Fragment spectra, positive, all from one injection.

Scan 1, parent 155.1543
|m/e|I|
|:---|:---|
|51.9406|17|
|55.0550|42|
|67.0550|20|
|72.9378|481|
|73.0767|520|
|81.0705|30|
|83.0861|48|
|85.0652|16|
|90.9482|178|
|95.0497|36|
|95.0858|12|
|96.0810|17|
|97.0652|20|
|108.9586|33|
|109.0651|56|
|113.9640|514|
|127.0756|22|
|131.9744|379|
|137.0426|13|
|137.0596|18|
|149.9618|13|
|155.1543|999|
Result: Ion formula probably C9H19N2+. This spectrum alone may not be enough to confirm it. Much of the strong signal is not assigned to this ion. Elutes at 108 s.

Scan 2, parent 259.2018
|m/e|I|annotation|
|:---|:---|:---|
|57.0707|24||
|69.0706|32||
|71.0862|23||
|72.0814|25||
|74.0971|301|C4H12N+|
|96.0812|114|C6H10N+|
|97.0652|20||
|101.0603|32||
|111.0444|40|C6H7O2+|
|114.0917|999|C6H12NO+|
|128.0710|33||
|131.1181|33||
|178.1225|22||
|206.1178|49||
|224.1283|70||
|241.1545|66||
Result: Ion formula probably C13H27N2O3+. Estimated probability 0.66. Elutes at 110 s.

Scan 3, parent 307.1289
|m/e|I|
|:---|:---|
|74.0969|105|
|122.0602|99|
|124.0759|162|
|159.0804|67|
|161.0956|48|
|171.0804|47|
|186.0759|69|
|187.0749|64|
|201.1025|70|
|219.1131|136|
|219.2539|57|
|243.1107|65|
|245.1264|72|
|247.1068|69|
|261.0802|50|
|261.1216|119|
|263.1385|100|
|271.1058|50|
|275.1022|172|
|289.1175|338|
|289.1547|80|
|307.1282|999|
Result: Ion formula probably C15H19N2O5+. Elutes at 98 s.

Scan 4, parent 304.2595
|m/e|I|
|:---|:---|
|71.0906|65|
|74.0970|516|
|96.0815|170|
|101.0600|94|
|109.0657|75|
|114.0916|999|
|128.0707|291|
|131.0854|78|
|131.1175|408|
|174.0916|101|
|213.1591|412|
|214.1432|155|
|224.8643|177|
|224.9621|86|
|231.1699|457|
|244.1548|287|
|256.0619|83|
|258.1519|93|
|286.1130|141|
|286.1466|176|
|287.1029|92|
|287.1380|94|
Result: By mass alone: 114.0916 C6H12NO+, 101.0600 C5H9O2+, 96.0815 C6H10N+, 74.0970 C4H12N+. No confident formula. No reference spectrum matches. Elutes at 100 s.

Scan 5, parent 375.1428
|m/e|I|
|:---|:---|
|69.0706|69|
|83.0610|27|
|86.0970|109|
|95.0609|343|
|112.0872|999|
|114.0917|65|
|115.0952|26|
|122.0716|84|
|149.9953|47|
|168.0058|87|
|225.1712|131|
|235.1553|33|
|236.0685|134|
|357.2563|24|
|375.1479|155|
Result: By mass alone: 122.0716 C6H8N3+, 114.0917 C6H12NO+, 112.0872 C5H10N3+, 95.0609 C5H7N2+, 86.0970 C5H12N+, 69.0706 C5H9+. No confident formula. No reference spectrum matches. Elutes at 104 s.

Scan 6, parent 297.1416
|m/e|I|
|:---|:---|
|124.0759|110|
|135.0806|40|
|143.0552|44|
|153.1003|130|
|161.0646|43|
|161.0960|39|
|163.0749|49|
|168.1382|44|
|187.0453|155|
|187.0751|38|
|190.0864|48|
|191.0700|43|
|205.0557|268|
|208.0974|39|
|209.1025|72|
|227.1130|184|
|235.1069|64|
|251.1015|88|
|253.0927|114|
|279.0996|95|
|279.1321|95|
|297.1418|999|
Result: Neutral losses: H2O to 279.1321, C2H6O to 251.1015. By mass alone: 124.0759 C7H10NO+. No confident formula. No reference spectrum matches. Elutes at 106 s.

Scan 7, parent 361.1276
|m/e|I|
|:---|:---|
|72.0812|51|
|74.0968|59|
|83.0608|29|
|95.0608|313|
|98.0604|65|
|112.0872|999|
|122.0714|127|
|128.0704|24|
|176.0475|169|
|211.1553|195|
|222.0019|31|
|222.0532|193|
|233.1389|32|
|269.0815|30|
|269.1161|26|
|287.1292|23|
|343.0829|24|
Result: By mass alone: 122.0714 C6H8N3+, 112.0872 C5H10N3+, 98.0604 C5H8NO+, 95.0608 C5H7N2+, 74.0968 C4H12N+, 72.0812 C4H10N+. No confident formula. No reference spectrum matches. Elutes at 100 s.

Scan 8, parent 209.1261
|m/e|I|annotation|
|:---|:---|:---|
|55.0549|29||
|69.0706|172|C5H9+|
|79.0550|46|C6H7+|
|96.0813|993|C6H10N+|
|97.0654|20||
|113.1077|282|C6H13N2+|
|114.0916|30||
|135.0805|20||
|181.1260|26||
|182.1197|24||
|190.1318|78||
|191.1343|37||
|209.1265|999|C9H18N2NaO2+ precursor|
Result: Likely formula C9H18N2O2 ([M+Na]+, ion C9H18N2NaO2+). This ion alone may not settle the call. Estimated probability 0.89. Elutes at 102 s.

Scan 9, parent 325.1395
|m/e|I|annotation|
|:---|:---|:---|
|114.0915|160|C6H12NO+|
|124.0756|208|C7H10NO+|
|147.0804|153|C10H11O+|
|173.0961|138|C12H13O+|
|176.1072|183|C11H14NO+|
|187.0752|166|C12H11O2+|
|189.0911|137|C12H13O2+|
|190.0861|145|C11H12NO2+|
|191.0694|141||
|194.1177|165|C11H16NO2+|
|215.0703|160|C13H11O3+|
|215.1071|141|C14H15O2+|
|261.1215|188||
|262.1057|205||
|279.0945|176||
|279.1332|278||
|289.1157|186||
|293.1121|148||
|307.0890|264||
|307.1281|642||
|308.1133|153|C15H18NO6+|
|325.1393|999|C15H21N2O6+ precursor|
Result: The ion is C15H21N2O6+. This scan alone may not settle the call. Estimated probability 0.95. Elutes at 108 s.

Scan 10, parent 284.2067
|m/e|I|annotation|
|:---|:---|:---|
|55.9350|65||
|74.0970|63||
|89.0602|999|C4H9O2+|
|96.0812|46||
|114.0914|83||
|133.0861|535|C6H13O3+|
|151.0968|90|C6H15O4+|
|154.1226|82|C9H16NO+|
|155.9864|49||
|171.1491|51||
|177.1116|90||
|192.1022|47||
|218.7940|53||
|218.8195|53||
|220.0963|79||
|223.1228|52||
|238.1051|53||
|239.1488|383|C10H23O6+|
|240.1491|79||
|248.0914|61||
|260.9988|70||
|266.1024|90||
Result: Likely formula C12H26O6 ([M+NH4]+, ion C12H30NO6+). Estimated probability 0.79. Elutes at 106 s.

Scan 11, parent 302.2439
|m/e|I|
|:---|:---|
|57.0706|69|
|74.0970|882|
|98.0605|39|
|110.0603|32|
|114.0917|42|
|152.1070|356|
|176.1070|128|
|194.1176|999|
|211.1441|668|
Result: Ion formula probably C15H32N3O3+. This ion alone may not settle the call. Much of the strong signal is not assigned to this ion. Elutes at 109 s.

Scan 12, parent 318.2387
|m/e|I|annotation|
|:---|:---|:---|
|57.0705|28||
|72.0813|33||
|74.0970|356|C4H12N+|
|75.1002|27||
|96.0813|107|C6H10N+|
|97.0651|33||
|100.0762|205|C5H10NO+|
|114.0555|66|C5H8NO2+|
|114.0916|999|C6H12NO+|
|131.1179|65|C6H15N2O+|
|182.1172|46||
|192.1022|26||
|207.0541|28||
|208.0564|35||
|210.1125|225||
|212.1045|26||
|227.1389|393||
|228.1232|250||
|230.1136|39||
|245.1496|270|C11H21N2O4+|
|256.0932|62||
|274.1047|27||
Result: Likely formula C15H28N2O4 ([M+NH4]+, ion C15H32N3O4+). Estimated probability 0.86. Elutes at 108 s.

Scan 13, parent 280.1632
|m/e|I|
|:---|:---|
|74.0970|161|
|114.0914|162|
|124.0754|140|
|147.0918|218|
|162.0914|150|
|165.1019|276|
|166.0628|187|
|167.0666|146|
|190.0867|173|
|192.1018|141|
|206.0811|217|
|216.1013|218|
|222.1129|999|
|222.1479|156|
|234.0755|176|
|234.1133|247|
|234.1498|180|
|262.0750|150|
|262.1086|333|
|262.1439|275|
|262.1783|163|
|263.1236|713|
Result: By mass alone: 114.0914 C6H12NO+, 74.0970 C4H12N+. No confident formula. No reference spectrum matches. Elutes at 101 s.

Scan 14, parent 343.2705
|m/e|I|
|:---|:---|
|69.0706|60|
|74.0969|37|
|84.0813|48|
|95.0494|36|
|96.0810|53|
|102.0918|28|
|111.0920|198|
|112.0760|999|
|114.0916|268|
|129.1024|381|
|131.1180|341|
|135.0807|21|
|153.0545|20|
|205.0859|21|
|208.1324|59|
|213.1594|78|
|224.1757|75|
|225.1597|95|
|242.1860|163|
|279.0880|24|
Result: By mass alone: 131.1180 C6H15N2O+, 129.1024 C6H13N2O+, 114.0916 C6H12NO+, 112.0760 C6H10NO+, 111.0920 C6H11N2+, 96.0810 C6H10N+. Ranked ion formulas (unconfirmed): C17H35N4O3+ (score 0.38, explains 66%). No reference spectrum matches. Elutes at 99 s.

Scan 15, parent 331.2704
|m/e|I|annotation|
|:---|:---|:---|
|57.0706|103|C4H9+|
|74.0971|999|C4H12N+|
|75.1002|269||
|96.0810|95|C6H10N+|
|111.0444|76|C6H7O2+|
|112.0754|94|C6H10NO+|
|113.0348|80|C4H5N2O2+|
|114.0916|712|C6H12NO+|
|128.0707|121|C6H10NO2+|
|193.0849|82||
|201.0912|65||
|218.9920|214||
|223.1139|115||
|224.1276|69||
|239.1061|70||
|240.1239|228||
|241.1256|519||
|241.1545|237||
|243.1020|79||
|257.1495|93||
|258.1513|235||
|258.1811|143|C12H24N3O3+|
Result: Ion formula probably C16H35N4O3+. This ion alone may not settle the call. Estimated probability 0.89. Elutes at 101 s.

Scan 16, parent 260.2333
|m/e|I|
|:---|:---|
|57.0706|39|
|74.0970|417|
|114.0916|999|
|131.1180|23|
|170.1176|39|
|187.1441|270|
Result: By mass alone: 114.0916 C6H12NO+, 74.0970 C4H12N+. Ranked ion formulas (unconfirmed): C13H30N3O2+ (score 0.42, explains 66%). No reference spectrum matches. Elutes at 104 s.

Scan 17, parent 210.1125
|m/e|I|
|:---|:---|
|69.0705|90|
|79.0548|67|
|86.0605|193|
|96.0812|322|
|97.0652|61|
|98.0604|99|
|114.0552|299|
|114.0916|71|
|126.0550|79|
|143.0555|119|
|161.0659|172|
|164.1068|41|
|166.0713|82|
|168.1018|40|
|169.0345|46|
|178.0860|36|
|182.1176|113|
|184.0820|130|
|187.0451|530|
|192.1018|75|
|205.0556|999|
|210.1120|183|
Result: Ion formula probably C11H16NO3+. Much of the strong signal is not assigned to this ion. Elutes at 108 s.

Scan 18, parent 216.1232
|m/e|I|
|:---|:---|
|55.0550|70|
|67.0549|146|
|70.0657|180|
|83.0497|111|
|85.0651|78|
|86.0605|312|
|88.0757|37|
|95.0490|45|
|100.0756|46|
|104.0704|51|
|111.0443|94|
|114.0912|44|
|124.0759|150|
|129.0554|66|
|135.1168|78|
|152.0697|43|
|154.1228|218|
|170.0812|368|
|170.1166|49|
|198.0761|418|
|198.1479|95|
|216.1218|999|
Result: Neutral losses: C2H6O to 170.0812, C6H10O4 to 70.0657. By mass alone: 154.1228 C9H16NO+, 129.0554 C6H9O3+, 124.0759 C7H10NO+, 111.0443 C6H7O2+, 100.0756 C5H10NO+, 95.0490 C6H7O+, 88.0757 C4H10NO+, 86.0605 C4H8NO+, 85.0651 C5H9O+, 83.0497 C5H7O+, 70.0657 C4H8N+, 67.0549 C5H7+. Commonly read as 70.0657 (proline immonium), though other structures fit. No confident formula. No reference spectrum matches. Elutes at 100 s.

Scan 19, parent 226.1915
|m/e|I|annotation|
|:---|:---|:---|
|69.0705|32|C5H9+|
|71.0861|16|C5H11+|
|72.0815|22|C4H10N+|
|79.0546|7|C6H7+|
|95.0497|7|C6H7O+|
|96.0812|154|C6H10N+|
|97.0652|12|C6H9O+|
|98.0603|9|C5H8NO+|
|113.1076|50|C6H13N2+|
|114.0916|167|C6H12NO+|
|148.0757|6||
|152.0706|10||
|166.0866|7||
|176.0699|16||
|180.0652|6||
|180.1020|15||
|184.9897|39||
|203.0002|42||
|208.0062|11||
|208.0620|8||
|208.0971|16||
|226.1916|999|C12H24N3O+ precursor|
Result: Likely formula C12H23N3O ([M+H]+, ion C12H24N3O+). Estimated probability 0.74. Elutes at 94 s.

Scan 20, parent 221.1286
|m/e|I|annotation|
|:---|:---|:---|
|73.0473|44||
|91.0576|67||
|105.0701|36|C8H9+|
|119.0855|43|C9H11+|
|131.0856|30|C10H11+|
|133.0649|49|C9H9O+|
|133.1010|34|C10H13+|
|146.0840|69|C9H10N2+•|
|147.0801|51|C10H11O+|
|161.0591|33||
|161.1079|32|C10H13N2+|
|175.0742|71||
|175.1234|240|C11H15N2+|
|176.1068|45|C11H14NO+|
|177.1025|43|C10H13N2O+|
|179.0811|52|C9H11N2O2+|
|188.0943|33||
|193.0974|58|C10H13N2O2+|
|203.0840|33||
|203.1180|507|C12H15N2O+|
|204.1018|29|C12H14NO2+|
|221.1290|999|C12H17N2O2+ precursor|
Result: Likely formula C12H16N2O2 ([M+H]+, ion C12H17N2O2+). Estimated probability 0.82. Elutes at 96 s.

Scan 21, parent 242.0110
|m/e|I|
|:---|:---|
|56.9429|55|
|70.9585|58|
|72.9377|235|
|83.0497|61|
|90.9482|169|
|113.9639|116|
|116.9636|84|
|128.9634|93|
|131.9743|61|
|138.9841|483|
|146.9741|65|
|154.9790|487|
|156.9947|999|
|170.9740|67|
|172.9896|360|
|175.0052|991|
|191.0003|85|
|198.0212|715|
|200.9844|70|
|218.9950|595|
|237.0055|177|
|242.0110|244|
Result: Reads as iron adduct ion (FeC8H12NO4+). Estimated probability 0.91. Elutes at 107 s.

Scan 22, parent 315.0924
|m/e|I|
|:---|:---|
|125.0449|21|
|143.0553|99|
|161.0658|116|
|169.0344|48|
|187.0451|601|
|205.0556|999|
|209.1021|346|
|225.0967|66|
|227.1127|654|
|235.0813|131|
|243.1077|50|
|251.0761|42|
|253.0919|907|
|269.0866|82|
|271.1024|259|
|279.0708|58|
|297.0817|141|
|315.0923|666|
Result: Neutral losses: H2O to 297.0817, CO2 to 271.1024. No confident formula. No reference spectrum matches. Elutes at 107 s.

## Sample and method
Source given for the study: environmental samples
Mass spectrometer: Q Exactive
Preparation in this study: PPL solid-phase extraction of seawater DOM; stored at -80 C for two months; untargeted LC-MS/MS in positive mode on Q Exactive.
Setting: shipboard incubation experiment
Material: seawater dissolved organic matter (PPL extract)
Method: LC-MS/MS positive mode, Q Exactive
Project: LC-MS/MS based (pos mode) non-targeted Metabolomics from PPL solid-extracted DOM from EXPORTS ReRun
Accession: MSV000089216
